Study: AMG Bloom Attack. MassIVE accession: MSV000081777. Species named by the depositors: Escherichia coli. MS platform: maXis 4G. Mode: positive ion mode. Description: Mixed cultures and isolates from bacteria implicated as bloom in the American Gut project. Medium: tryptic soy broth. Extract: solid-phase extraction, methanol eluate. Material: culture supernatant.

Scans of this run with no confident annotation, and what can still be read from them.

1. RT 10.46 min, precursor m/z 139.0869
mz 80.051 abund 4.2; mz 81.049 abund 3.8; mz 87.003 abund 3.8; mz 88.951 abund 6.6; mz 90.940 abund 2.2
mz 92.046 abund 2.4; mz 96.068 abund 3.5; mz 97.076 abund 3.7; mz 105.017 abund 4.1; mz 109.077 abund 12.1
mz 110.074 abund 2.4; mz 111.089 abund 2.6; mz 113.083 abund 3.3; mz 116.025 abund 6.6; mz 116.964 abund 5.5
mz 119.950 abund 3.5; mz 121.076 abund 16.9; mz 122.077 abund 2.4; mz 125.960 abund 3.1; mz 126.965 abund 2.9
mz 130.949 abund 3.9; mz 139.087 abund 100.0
Fragment formulas: 121.076 C7H9N2+, 109.077 C6H9N2+, 80.051 C5H6N+. C7H11N2O+; most likely C7H10N2O as [M+H]+. No structure assigned.

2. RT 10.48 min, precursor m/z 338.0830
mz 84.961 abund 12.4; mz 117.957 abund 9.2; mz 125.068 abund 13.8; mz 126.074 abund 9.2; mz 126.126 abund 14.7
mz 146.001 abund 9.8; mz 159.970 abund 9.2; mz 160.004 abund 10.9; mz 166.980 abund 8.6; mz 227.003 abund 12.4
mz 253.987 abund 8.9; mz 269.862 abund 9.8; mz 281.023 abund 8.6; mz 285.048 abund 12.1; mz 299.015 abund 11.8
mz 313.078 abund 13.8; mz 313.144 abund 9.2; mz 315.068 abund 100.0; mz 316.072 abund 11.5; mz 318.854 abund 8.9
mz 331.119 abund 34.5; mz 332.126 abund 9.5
Fragments with one fitting formula: 126.126 C8H16N+.

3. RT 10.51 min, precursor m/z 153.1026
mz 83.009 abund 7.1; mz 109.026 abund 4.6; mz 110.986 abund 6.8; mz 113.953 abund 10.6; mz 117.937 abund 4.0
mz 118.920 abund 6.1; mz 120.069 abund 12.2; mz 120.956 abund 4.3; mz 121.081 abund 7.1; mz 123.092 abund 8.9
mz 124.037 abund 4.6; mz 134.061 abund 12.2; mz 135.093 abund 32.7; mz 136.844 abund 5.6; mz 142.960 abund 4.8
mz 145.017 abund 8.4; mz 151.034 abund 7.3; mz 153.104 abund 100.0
Ion formula probably C8H13N2O+.

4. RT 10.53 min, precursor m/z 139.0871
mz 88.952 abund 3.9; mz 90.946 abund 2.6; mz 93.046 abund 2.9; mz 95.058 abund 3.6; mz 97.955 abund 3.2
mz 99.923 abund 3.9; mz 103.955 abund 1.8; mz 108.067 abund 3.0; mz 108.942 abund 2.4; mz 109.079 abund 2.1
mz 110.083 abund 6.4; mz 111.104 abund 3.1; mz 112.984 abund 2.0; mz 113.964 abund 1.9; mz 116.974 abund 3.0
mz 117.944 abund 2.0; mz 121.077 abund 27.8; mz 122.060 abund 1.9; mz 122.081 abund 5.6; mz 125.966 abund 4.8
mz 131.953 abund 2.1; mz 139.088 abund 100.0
C7H11N2O+; most likely C7H10N2O as [M+H]+. No structure assigned. (p = 0.90)

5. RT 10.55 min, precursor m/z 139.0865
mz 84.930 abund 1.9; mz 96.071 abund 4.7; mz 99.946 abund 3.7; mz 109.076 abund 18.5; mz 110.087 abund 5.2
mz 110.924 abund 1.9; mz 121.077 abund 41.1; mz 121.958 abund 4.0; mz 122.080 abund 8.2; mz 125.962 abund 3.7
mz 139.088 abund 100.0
C7H11N2O+; most likely C7H10N2O as [M+H]+. No structure assigned. This scan alone may not settle the call. (p = 0.88).
Chance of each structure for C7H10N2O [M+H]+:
0.04 3-(2-methyl-1H-imidazol-5-yl)prop-2-en-1-ol, Cc1ncc(C=CCO)[nH]1
0.04 (5-cyclopropyl-1H-imidazol-2-yl)methanol, OCc1ncc(C2CC2)[nH]1
0.03 (3-amino-2-methyl-4-pyridinyl)methanol, Cc1nccc(CO)c1N
0.89 none of these

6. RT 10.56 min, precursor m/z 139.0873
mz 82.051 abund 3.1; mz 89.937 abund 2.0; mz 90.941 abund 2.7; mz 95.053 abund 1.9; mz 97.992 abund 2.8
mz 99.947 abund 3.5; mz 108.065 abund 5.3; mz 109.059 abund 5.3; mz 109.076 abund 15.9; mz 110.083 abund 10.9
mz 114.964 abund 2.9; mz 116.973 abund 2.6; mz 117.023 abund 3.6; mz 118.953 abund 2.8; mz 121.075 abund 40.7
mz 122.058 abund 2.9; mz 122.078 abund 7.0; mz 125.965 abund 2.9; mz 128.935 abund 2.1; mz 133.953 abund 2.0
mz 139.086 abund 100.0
C7H11N2O+; most likely C7H10N2O as [M+H]+. No structure assigned. This scan alone may not settle the call. (p = 0.84)

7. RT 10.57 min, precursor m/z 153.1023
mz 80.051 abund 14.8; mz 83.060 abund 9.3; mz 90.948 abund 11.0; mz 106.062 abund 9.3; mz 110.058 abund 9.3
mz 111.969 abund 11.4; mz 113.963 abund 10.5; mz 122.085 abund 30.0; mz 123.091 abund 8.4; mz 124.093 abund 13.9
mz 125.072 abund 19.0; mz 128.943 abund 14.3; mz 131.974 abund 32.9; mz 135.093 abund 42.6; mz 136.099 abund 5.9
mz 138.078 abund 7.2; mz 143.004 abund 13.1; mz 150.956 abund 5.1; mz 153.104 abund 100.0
Neutral losses: H2O to 135.093, C2H4 to 125.072. Fragments with one fitting formula: 125.072 C6H9N2O+, 80.051 C5H6N+.

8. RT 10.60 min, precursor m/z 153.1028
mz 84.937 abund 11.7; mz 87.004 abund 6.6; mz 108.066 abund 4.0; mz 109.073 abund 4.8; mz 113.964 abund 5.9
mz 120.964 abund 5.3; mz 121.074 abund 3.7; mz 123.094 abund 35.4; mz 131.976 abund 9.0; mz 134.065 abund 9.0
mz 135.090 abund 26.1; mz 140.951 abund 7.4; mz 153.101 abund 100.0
Ion formula probably C8H13N2O+. This scan alone may not settle the call.

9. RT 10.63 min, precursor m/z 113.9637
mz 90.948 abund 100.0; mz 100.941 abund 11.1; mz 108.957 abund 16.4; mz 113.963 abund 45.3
Reads as iron adduct ion (FeC2H4NO+). This scan alone may not settle the call. (p = 0.94)

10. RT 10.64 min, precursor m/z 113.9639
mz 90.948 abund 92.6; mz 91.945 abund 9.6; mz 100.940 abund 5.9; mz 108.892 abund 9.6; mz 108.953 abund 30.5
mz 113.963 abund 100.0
Reads as iron adduct ion (FeC2H4NO+). (p = 0.96)

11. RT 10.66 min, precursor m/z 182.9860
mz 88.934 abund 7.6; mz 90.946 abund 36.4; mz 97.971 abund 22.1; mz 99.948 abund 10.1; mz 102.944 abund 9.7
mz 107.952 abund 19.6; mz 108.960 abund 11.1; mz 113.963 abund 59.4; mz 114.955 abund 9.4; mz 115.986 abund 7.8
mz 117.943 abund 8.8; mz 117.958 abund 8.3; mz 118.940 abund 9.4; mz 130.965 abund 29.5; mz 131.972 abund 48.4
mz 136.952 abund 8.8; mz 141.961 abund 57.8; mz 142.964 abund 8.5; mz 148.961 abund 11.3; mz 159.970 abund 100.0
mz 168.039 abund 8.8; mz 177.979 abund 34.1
Likely inorganic or metal-containing ion. This scan alone may not settle the call. (p = 0.78)

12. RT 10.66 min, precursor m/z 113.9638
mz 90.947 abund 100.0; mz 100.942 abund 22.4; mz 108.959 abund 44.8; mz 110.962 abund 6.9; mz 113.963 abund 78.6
Reads as iron adduct ion (FeC2H4NO+). (p = 0.96)

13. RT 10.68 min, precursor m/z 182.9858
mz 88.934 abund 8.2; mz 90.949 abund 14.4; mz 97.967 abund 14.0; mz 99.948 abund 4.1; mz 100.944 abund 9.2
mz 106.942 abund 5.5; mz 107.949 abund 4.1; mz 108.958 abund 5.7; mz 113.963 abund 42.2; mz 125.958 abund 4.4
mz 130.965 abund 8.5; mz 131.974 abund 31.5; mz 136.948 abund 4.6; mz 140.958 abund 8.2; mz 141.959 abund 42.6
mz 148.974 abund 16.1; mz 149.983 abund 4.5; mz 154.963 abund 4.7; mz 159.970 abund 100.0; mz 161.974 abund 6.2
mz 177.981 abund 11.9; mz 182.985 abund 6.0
Likely inorganic or metal-containing ion. (p = 0.80)

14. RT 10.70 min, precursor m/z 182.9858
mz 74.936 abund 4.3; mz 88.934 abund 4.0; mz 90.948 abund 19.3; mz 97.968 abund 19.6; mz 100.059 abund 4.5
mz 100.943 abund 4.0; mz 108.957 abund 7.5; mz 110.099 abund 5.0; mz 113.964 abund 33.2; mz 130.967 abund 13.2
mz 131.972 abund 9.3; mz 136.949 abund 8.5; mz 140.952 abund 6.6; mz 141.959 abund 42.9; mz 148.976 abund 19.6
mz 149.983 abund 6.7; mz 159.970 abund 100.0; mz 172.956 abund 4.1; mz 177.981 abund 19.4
Likely inorganic or metal-containing ion. (p = 0.80)

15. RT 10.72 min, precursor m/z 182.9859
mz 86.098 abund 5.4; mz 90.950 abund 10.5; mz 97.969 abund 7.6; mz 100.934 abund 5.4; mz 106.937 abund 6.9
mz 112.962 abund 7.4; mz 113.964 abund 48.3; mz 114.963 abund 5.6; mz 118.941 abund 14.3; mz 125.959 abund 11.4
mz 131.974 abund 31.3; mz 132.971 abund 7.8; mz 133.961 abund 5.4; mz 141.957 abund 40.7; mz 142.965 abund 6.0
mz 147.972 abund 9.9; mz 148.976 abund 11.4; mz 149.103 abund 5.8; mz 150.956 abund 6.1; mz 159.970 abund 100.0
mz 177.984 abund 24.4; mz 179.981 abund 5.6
Likely inorganic or metal-containing ion. This scan alone may not settle the call. (p = 0.78)

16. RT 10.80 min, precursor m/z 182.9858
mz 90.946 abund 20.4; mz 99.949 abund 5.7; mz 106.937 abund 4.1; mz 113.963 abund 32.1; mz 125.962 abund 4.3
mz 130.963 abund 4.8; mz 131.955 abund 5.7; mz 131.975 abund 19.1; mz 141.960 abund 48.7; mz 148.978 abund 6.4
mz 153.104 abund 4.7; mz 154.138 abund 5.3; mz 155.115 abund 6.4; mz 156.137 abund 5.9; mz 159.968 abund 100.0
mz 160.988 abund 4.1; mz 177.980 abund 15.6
Likely inorganic or metal-containing ion. (p = 0.80)

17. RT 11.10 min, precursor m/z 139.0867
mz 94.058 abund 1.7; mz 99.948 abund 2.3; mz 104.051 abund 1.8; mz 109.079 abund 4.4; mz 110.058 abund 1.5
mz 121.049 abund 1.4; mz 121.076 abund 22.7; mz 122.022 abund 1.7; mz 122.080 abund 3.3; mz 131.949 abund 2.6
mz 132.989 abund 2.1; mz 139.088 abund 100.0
C7H11N2O+; most likely C7H10N2O as [M+H]+. No structure assigned. This scan alone may not settle the call. (p = 0.87).
Chance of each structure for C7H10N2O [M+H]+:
0.27 2-(3-methylpyrazin-2-yl)ethanol, Cc1nccnc1CCO
0.19 2-(6-methylpyrazin-2-yl)ethanol, Cc1cncc(CCO)n1
0.04 2-(5-methylpyrazin-2-yl)ethanol, Cc1cnc(CCO)cn1
0.03 3-(2-methyl-1H-imidazol-5-yl)prop-2-en-1-ol, Cc1ncc(C=CCO)[nH]1
0.47 none of these

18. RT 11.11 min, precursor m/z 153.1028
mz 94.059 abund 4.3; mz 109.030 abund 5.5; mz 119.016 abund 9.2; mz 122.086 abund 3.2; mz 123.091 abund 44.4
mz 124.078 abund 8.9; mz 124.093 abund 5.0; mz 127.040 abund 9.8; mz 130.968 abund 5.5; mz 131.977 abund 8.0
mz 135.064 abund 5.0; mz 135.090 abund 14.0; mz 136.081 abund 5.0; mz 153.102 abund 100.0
C8H13N2O+; most likely C8H12N2O as [M+H]+. No structure assigned.

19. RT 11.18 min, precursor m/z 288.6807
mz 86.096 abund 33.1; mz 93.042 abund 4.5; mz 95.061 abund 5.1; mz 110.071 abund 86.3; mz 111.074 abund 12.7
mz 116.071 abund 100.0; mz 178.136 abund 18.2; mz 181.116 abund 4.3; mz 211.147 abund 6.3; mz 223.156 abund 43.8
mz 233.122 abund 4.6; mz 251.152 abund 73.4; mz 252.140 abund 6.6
Fragments with one fitting formula: 86.096 C5H12N+. Possible markers: 86.096 (leucine or isoleucine immonium).

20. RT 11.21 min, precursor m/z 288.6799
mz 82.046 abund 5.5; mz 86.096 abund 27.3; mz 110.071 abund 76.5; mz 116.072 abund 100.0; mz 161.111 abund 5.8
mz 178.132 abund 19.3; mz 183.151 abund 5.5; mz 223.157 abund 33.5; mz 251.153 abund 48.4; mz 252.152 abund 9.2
Fragments with one fitting formula: 86.096 C5H12N+. Possible markers: 86.096 (leucine or isoleucine immonium).

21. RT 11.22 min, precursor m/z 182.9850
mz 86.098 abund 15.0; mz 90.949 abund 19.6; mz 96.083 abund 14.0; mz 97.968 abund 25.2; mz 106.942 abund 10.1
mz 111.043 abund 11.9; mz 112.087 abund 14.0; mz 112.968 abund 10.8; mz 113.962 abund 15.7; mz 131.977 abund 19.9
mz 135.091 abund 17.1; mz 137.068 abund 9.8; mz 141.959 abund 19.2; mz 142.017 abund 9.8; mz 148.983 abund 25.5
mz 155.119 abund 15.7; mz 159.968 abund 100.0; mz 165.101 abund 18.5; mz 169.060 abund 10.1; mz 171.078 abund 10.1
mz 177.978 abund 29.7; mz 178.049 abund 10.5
Likely inorganic or metal-containing ion. This scan alone may not settle the call. (p = 0.78)

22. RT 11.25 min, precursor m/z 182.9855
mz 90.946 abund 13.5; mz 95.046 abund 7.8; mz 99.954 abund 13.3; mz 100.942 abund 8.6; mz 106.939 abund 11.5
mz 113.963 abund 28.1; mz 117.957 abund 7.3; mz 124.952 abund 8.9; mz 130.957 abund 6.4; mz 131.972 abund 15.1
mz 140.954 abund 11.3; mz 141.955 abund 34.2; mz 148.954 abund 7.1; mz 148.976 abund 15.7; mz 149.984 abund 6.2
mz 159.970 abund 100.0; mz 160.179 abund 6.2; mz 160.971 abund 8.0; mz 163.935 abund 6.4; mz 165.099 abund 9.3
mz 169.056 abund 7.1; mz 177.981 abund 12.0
Ion formula probably C9H4NaOS+. This scan alone may not settle the call. Some main peaks are unassigned, so the spectrum may be mixed.
